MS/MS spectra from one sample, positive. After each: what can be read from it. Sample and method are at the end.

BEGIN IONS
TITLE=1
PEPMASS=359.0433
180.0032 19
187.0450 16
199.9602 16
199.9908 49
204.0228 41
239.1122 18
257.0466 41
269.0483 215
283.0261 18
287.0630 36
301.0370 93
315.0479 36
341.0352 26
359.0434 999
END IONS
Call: Best ion formula, uncertain: C10H8N8NaO6+. This ion alone may not settle the call. Confidence 0.52. Retention 0.3 min.
Fragment ions: 359.0434 C10H8N8NaO6+ precursor | 341.0352 C10H6N8NaO5+ (H2O lost) | 301.0370 C8H6N8NaO4+ (C2H2O2 lost) | 269.0483 C8H6N8NaO2+ (C2H2O4 lost)

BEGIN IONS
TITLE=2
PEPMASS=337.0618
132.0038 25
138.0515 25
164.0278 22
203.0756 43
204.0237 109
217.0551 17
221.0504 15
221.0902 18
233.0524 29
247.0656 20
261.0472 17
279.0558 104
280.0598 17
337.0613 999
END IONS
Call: Best ion formula, uncertain: C10H9N8O6+. A better scan would help confirm this. Confidence 0.88. Retention 0.3 min.
Fragment ions: 337.0613 C10H9N8O6+ precursor | 279.0558 C8H7N8O4+ (C2H2O2 lost) | 261.0472 C8H5N8O3+ (C2H4O3 lost) | 247.0656 C8H7N8O2+ (C2H2O4 lost)
Structure candidates for C5H4N4O3 [2M+H]+, most likely first: 0.30 Uric acid, O=c1[nH]c(=O)c2[nH]c(O)nc2[nH]1 | 0.70 not listed

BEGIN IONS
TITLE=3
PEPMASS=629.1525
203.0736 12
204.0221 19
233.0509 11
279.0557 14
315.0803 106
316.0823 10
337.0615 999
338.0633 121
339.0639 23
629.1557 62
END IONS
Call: Candidate ion formulas, none certain: C27H33O15S+ 0.09. Retention 0.3 min.

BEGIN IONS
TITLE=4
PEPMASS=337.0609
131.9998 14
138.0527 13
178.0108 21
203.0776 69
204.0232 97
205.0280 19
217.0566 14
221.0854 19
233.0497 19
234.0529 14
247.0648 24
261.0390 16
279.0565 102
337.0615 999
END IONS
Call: Best ion formula, uncertain: C10H9N8O6+. A better scan would help confirm this. Confidence 0.86. Retention 0.3 min.
Fragment ions: 337.0615 C10H9N8O6+ precursor | 279.0565 C8H7N8O4+ (C2H2O2 lost) | 204.0232 C5H6N3O6+
Structure candidates for C5H4N4O3 [2M+H]+, most likely first: 0.30 Uric acid, O=c1[nH]c(=O)c2[nH]c(O)nc2[nH]1 | 0.70 not listed

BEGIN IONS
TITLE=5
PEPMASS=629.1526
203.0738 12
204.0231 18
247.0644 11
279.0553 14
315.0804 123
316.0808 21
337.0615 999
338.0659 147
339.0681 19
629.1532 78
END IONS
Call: Candidate ion formulas, none certain: C27H33O15S+ 0.09. Retention 0.3 min.

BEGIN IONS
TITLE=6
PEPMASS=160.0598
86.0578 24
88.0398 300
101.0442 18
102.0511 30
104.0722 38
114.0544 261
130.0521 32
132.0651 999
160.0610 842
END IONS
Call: Best ion formula, uncertain: C6H10NO4+. A better scan would help confirm this. Confidence 0.79. Retention 0.3 min.
Fragment ions: 160.0610 C6H10NO4+ precursor | 132.0651 C5H10NO3+ (CO lost) | 114.0544 C5H8NO2+ (CH2O2 lost) | 88.0398 C3H6NO2+ (C3H4O2 lost)
Structure candidates, most likely first: 0.08 2-(2-oxomorpholin-4-yl)acetic acid, O=C(O)CN1CCOC(=O)C1 as [M+H]+ | 0.05 N-(2-hydroxyethyl)iminodiacetic acid, O=C(O)CN(CCO)CC(=O)O as [M+H-H2O]+ | 0.87 not listed

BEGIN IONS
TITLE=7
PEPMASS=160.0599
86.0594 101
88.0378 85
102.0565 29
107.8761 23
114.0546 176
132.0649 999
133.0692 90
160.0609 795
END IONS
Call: Best ion formula, uncertain: C6H10NO4+. A better scan would help confirm this. Confidence 0.86. Retention 0.4 min.
Fragment ions: 160.0609 C6H10NO4+ precursor | 132.0649 C5H10NO3+ (CO lost) | 114.0546 C5H8NO2+ (CH2O2 lost) | 88.0378 C3H6NO2+ (C3H4O2 lost) | 86.0594 C4H8NO+ (C2H2O3 lost)
Structure candidates, most likely first: 0.09 2-(2-oxomorpholin-4-yl)acetic acid, O=C(O)CN1CCOC(=O)C1 as [M+H]+ | 0.06 N-(2-hydroxyethyl)iminodiacetic acid, O=C(O)CN(CCO)CC(=O)O as [M+H-H2O]+ | 0.85 not listed

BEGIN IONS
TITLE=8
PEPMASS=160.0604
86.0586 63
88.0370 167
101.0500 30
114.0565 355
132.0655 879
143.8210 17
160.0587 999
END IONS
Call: Composition C6H10NO4+; not identified further. A better scan would help confirm this. Confidence 0.93. Retention 0.4 min.
Fragment ions: 160.0587 C6H10NO4+ precursor | 132.0655 C5H10NO3+ (CO lost) | 86.0586 C4H8NO+ (C2H2O3 lost)
Structure candidates, most likely first: 0.09 2-(2-oxomorpholin-4-yl)acetic acid, O=C(O)CN1CCOC(=O)C1 as [M+H]+ | 0.06 N-(2-hydroxyethyl)iminodiacetic acid, O=C(O)CN(CCO)CC(=O)O as [M+H-H2O]+ | 0.85 not listed

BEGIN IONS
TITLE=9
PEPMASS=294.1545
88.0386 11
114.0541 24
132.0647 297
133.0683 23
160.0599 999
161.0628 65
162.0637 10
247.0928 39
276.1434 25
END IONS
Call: C12H24NO7+; most likely C12H23NO7 as [M+H]+. No structure assigned. Confidence 0.77. Retention 0.4 min.
Fragment ions: 160.0599 C6H10NO4+ | 132.0647 C5H10NO3+

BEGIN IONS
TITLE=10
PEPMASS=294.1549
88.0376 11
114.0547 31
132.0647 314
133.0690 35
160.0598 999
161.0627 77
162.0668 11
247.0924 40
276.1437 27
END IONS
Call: C12H24NO7+; most likely C12H23NO7 as [M+H]+. No structure assigned. Confidence 0.77. Retention 0.4 min.
Fragment ions: 160.0598 C6H10NO4+ | 132.0647 C5H10NO3+

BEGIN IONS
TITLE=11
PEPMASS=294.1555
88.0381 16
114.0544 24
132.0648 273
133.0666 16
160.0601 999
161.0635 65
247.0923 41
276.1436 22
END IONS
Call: C12H24NO7+; most likely C12H23NO7 as [M+H]+. No structure assigned. Likely class: Carboxylic acids and derivatives. Confidence 0.77. Retention 0.5 min.
Fragment ions: 160.0601 C6H10NO4+ | 132.0648 C5H10NO3+

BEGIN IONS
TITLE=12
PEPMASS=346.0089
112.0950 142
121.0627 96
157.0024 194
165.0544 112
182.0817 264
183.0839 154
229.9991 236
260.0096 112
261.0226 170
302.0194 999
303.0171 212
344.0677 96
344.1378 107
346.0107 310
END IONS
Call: Losses from the precursor: CO2 to 302.0194, C3H2O3 to 260.0096. Retention 0.5 min.

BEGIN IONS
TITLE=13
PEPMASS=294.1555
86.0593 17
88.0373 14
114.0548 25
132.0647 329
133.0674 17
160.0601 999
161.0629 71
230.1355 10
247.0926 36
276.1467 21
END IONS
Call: C12H24NO7+; most likely C12H23NO7 as [M+H]+. No structure assigned. Confidence 0.77. Retention 0.5 min.
Fragment ions: 160.0601 C6H10NO4+ | 132.0647 C5H10NO3+

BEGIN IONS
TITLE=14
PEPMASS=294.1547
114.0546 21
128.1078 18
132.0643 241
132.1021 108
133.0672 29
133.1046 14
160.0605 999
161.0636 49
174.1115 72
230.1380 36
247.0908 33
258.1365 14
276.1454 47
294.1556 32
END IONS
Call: C12H24NO7+; most likely C12H23NO7 as [M+H]+. No structure assigned. Confidence 0.76. Retention 0.6 min.
Fragment ions: 294.1556 C12H24NO7+ precursor | 276.1454 C12H22NO6+ (H2O lost) | 174.1115 C8H16NO3+ | 160.0605 C6H10NO4+ | 132.1021 C6H14NO2+ | 132.0643 C5H10NO3+

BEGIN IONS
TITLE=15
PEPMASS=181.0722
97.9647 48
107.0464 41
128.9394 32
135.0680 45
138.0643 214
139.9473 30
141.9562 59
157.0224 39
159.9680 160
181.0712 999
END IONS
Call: Composition C7H9N4O2+; not identified further. A better scan would help confirm this. Retention 1.1 min.

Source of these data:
Species: Homo sapiens
Acquired on: maXis
Dataset: DrugMetabolism
